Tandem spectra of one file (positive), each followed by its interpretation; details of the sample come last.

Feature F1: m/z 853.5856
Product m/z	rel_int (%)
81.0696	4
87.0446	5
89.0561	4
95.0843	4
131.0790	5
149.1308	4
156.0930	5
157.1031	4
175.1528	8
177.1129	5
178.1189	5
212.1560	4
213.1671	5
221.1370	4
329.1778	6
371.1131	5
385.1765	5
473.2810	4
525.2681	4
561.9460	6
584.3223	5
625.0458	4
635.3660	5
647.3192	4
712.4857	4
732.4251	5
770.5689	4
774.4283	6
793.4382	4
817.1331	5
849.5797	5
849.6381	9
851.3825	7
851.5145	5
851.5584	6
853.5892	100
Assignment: Best ion formula, uncertain: C42H86NaO15+. Another ion of the same compound would help confirm this. RT = 6.1 min

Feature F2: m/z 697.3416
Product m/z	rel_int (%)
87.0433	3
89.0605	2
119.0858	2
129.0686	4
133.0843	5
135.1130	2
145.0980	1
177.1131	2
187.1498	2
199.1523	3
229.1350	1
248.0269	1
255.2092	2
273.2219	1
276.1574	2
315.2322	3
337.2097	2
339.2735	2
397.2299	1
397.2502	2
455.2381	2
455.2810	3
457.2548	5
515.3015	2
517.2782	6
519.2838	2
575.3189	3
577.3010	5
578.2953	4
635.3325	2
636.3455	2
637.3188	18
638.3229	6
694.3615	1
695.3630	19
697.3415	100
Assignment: Best ion formula, uncertain: C33H54NaO14+. This scan alone may not settle the call. Estimated probability 0.80. RT = 6.1 min.
Assigned peaks: 87.0433: C4H7O2+; 89.0605: C4H9O2+; 119.0858: C9H11+; 129.0686: C10H9+; 273.2219: C19H29O+; 315.2322: C21H31O2+; 455.2381: C25H36NaO6+; 457.2548: C25H38NaO6+; 515.3015: C30H43O7+; 517.2782: C27H42NaO8+; 577.3010: C31H45O10+; 578.2953: C27H46O13+•; 636.3455: C32H53NaO11+•; 637.3188: C31H50NaO12+ (loss of C2H4O2); 697.3415: C33H54NaO14+ (precursor)

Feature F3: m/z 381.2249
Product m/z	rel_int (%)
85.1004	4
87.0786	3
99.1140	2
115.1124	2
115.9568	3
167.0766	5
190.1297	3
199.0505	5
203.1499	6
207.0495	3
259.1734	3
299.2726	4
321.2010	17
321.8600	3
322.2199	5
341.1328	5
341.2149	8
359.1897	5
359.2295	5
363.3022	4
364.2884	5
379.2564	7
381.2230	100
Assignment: Best ion formula, uncertain: C19H34NaO6+. This scan alone may not settle the call. RT = 6.1 min

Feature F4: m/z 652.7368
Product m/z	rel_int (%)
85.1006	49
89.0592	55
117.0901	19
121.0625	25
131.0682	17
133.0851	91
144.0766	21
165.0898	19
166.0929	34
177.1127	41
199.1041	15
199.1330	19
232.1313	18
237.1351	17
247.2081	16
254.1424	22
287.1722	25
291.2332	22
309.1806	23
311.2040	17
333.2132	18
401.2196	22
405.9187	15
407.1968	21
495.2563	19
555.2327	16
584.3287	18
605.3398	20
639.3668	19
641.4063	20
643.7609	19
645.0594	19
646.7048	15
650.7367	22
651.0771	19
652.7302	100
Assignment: Fragments with one fitting formula: 89.0592 C4H9O2+, 85.1006 C6H13+. RT = 6.2 min

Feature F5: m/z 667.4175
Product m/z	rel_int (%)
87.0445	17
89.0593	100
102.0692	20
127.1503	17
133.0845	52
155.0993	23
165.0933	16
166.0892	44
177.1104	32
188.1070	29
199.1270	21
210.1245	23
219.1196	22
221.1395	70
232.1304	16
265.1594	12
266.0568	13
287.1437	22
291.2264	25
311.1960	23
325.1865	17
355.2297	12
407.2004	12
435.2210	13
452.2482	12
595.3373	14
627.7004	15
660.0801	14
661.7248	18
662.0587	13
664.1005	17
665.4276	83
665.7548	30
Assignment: Fragments with one fitting formula: 89.0593 C4H9O2+, 87.0445 C4H7O2+. RT = 6.2 min

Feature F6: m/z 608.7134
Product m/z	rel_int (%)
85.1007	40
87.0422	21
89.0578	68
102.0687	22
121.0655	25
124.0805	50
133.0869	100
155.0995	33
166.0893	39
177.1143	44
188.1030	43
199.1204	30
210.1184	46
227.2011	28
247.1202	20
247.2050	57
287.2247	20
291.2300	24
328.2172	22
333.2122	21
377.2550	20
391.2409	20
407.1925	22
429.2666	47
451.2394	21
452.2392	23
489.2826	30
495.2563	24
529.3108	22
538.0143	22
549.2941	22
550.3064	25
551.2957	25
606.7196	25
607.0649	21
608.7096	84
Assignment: Fragments with one fitting formula: 121.0655 C8H9O+, 85.1007 C6H13+. RT = 6.2 min

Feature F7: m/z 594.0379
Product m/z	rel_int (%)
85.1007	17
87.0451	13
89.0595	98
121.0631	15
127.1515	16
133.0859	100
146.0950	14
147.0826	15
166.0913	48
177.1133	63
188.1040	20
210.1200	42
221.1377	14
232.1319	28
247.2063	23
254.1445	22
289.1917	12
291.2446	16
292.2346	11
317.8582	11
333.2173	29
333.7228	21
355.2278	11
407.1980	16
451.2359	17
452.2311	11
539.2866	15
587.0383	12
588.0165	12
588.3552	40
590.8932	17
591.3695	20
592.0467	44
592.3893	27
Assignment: Fragments with one fitting formula: 133.0859 C6H13O3+, 89.0595 C4H9O2+, 85.1007 C6H13+. RT = 6.2 min

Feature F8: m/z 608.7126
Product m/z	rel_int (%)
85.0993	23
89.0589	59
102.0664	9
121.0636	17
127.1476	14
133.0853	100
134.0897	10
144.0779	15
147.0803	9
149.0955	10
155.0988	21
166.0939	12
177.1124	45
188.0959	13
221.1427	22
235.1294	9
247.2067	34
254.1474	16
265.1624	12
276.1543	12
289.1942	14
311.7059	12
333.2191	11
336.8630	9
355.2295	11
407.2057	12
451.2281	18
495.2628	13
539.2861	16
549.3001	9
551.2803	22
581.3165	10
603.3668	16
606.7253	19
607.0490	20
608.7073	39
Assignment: Fragments with one fitting formula: 127.1476 C9H19+, 89.0589 C4H9O2+. RT = 6.2 min

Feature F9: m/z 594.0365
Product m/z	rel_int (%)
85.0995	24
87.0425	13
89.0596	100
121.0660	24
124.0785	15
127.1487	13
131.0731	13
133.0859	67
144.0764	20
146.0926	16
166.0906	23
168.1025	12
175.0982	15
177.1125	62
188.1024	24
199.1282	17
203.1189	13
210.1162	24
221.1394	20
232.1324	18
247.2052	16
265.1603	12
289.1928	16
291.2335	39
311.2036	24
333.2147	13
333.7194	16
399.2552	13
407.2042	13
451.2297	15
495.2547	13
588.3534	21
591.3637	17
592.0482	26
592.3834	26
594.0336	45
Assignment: Fragments with one fitting formula: 168.1025 C9H14NO2+, 133.0859 C6H13O3+, 127.1487 C9H19+, 89.0596 C4H9O2+. RT = 6.2 min

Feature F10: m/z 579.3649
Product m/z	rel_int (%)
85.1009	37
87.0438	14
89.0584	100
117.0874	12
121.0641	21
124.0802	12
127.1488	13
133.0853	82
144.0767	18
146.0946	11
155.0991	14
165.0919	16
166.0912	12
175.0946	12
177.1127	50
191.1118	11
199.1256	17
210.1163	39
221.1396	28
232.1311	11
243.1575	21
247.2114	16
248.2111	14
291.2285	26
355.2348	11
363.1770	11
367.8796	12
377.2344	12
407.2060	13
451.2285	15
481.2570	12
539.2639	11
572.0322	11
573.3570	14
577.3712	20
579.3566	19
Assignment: Fragments with one fitting formula: 127.1488 C9H19+, 87.0438 C4H7O2+, 85.1009 C6H13+. RT = 6.2 min

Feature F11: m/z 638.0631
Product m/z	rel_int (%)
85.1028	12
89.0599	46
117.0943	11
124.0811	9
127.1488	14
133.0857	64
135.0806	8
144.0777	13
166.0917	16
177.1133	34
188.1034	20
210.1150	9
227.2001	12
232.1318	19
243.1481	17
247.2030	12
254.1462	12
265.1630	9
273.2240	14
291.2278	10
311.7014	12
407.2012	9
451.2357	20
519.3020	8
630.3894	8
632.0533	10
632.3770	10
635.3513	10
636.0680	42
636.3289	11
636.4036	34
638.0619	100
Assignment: Fragments with one fitting formula: 135.0806 C9H11O+, 127.1488 C9H19+, 89.0599 C4H9O2+. RT = 6.2 min

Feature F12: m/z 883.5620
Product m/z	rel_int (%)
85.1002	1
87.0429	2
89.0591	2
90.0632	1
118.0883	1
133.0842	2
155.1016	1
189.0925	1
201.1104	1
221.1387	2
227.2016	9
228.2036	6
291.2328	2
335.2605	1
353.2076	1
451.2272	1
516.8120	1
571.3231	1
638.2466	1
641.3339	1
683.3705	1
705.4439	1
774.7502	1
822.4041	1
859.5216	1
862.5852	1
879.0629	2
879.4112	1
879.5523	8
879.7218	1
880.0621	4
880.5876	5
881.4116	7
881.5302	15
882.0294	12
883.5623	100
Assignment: The ion is C42H84NaO17+. Another ion of the same compound would help confirm this. RT = 6.2 min

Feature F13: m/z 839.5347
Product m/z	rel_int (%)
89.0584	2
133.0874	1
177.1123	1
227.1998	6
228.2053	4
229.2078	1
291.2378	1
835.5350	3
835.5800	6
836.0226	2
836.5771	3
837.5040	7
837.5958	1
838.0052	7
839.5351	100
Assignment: Best ion formula, uncertain: C40H80NaO16+. RT = 6.2 min

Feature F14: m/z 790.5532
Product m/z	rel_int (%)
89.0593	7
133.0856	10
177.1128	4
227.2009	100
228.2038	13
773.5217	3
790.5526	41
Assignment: Likely CCCCCCCCCCCC(=O)OCCOCCOCCOCCOCCOCCOCCOCCOCCOCCOCCOCCOCCO or a close isomer (C38H76O15, [M+NH4]+). Class: Fatty Acyls. Estimated probability 0.74. RT = 6.3 min.
Assigned peaks: 89.0593: C4H9O2+; 133.0856: C6H13O3+; 177.1128: C8H17O4+; 227.2009: C14H27O2+; 790.5526: C38H80NO15+ (precursor)
Ranked candidates for C38H76O15 [M+NH4]+: CCCCCCCCCCCC(=O)OCCOCCOCCOCCOCCOCCOCCOCCOCCOCCOCCOCCOCCO (0.74); not listed (0.26)

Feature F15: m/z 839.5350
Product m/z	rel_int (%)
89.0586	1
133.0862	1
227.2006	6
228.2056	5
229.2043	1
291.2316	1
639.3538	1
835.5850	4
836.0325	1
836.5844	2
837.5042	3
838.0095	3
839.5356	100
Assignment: Tentatively CCCCCCCCCCCC(=O)OCCOCCOCCOCCOCCOCCOCCOCCOCCOCCOCCOCCOCCOCCO or a related isomer (C40H80O16, [M+Na]+). RT = 6.3 min

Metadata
Source: Homo sapiens
Mass spectrometer: maXis
Study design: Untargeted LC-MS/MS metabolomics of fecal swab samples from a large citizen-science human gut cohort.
Run details: material: feces; extract: 90% ethanol, resuspended in 50% methanol; clinical group: unhealthy (not otherwise specified)
Dataset: AmericanGut3K dataset
